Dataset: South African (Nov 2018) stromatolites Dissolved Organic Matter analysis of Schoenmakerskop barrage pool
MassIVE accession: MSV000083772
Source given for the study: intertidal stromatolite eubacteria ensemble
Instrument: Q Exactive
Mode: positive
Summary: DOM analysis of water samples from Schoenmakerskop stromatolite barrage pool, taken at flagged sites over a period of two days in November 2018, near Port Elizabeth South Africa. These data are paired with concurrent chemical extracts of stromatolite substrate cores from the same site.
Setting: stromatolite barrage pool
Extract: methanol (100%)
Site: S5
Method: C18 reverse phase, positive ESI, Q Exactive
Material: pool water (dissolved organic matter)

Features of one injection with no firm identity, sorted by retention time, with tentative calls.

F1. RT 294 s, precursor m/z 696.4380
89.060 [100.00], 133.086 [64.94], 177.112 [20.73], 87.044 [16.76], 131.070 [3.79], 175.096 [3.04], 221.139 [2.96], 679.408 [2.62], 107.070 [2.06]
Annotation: Likely HO-PEG15-OH, OCCOCCOCCOCCOCCOCCOCCOCCOCCOCCOCCOCCOCCOCCOCCO (C30H62O16, [M+NH4]+). Likely class: Organooxygen compounds. (p = 0.89).
Structure candidates for C30H62O16 [M+NH4]+, most likely first: HO-PEG15-OH, OCCOCCOCCOCCOCCOCCOCCOCCOCCOCCOCCOCCOCCOCCOCCO 89%; not listed 11%
Peaks: 177.112 C8H17O4+ (piece *CCOCCOCCOCCO); 133.086 C6H13O3+ (piece *CCOCCOCCO); 89.060 C4H9O2+ (piece *CCOCCO); 87.044 C4H7O2+

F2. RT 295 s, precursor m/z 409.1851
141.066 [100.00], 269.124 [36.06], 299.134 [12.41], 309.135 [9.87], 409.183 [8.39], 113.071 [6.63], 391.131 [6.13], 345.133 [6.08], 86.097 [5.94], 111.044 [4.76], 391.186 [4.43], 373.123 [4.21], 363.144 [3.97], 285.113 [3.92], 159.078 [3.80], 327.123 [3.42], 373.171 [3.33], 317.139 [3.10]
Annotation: Best ion formula, uncertain: C21H29O8+. This spectrum alone may not be enough to confirm it. Some main peaks are unassigned, so the spectrum may be mixed.

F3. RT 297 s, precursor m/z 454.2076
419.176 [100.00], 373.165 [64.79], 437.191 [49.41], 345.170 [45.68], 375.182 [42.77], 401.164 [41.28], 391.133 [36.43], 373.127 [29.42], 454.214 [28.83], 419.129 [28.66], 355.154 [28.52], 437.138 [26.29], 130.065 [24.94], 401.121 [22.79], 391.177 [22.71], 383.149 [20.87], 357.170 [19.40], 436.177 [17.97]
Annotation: Composition C22H32NO9+; not identified further.

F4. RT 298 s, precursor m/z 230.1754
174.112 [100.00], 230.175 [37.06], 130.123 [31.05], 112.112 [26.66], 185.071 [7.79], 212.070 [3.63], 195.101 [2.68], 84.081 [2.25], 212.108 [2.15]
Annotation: Likely Icaridin, CCC(C)OC(=O)N1CCCCC1CCO (C12H23NO3, [M+H]+). Likely class: Piperidines. (p = 0.81).
Structure candidates for C12H23NO3 [M+H]+, most likely first: Icaridin, CCC(C)OC(=O)N1CCCCC1CCO 81%; not listed 19%
Peaks: 230.175 precursor; 174.112 C8H16NO3+ (piece *OC(=O)N1CCCCC1CCO); 130.123 C7H16NO+ (piece *N1CCCCC1CCO); 112.112 C7H14N+ loss of C5H10O3

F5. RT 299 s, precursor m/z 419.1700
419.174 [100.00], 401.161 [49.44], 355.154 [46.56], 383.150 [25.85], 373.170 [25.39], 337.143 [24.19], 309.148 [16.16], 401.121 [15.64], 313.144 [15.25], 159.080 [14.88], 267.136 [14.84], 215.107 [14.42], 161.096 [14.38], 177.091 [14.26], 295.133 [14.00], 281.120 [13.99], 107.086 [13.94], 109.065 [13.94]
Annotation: Mass differences fit CH2O2 + H2O to 355.154. Low-mass fragments fit 109.065 C7H9O+, 107.086 C8H11+.

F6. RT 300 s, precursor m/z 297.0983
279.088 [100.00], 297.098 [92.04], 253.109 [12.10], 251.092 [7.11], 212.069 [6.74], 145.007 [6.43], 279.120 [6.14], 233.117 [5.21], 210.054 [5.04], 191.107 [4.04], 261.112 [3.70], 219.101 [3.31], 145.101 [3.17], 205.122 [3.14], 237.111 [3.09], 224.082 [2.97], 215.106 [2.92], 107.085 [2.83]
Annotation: Tentatively 4-Carboxynevirapine, O=C1Nc2c(C(=O)O)ccnc2N(C2CC2)c2ncccc21 (C15H12N4O3, [M+H]+). (p = 0.57).
Structure candidates for C15H12N4O3 [M+H]+, most likely first: 4-Carboxynevirapine, O=C1Nc2c(C(=O)O)ccnc2N(C2CC2)c2ncccc21 57%; not listed 43%
Peaks: 297.098 precursor; 279.088 C15H11N4O2+ loss of H2O; 253.109 C14H13N4O+ loss of CO2; 251.092 C14H11N4O+ loss of CH2O2

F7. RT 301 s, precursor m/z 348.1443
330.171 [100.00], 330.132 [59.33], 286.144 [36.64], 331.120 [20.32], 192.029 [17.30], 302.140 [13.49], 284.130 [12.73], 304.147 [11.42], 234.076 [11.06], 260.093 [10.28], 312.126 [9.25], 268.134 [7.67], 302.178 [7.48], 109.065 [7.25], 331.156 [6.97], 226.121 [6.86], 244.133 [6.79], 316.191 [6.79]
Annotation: Mass differences fit H2O to 330.132. Low-mass fragments fit 109.065 C7H9O+.

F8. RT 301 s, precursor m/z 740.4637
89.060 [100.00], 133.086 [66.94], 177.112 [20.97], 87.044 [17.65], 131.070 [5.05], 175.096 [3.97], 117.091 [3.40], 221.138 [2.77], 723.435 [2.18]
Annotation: Likely HO-PEG16-OH, OCCOCCOCCOCCOCCOCCOCCOCCOCCOCCOCCOCCOCCOCCOCCOCCO (C32H66O17, [M+NH4]+). (p = 0.83).
Structure candidates for C32H66O17 [M+NH4]+, most likely first: HO-PEG16-OH, OCCOCCOCCOCCOCCOCCOCCOCCOCCOCCOCCOCCOCCOCCOCCOCCO 83%; not listed 17%
Peaks: 177.112 C8H17O4+ (piece *CCOCCOCCOCCO); 133.086 C6H13O3+ (piece *CCOCCOCCO); 131.070 C6H11O3+; 89.060 C4H9O2+ (piece *CCOCCO); 87.044 C4H7O2+
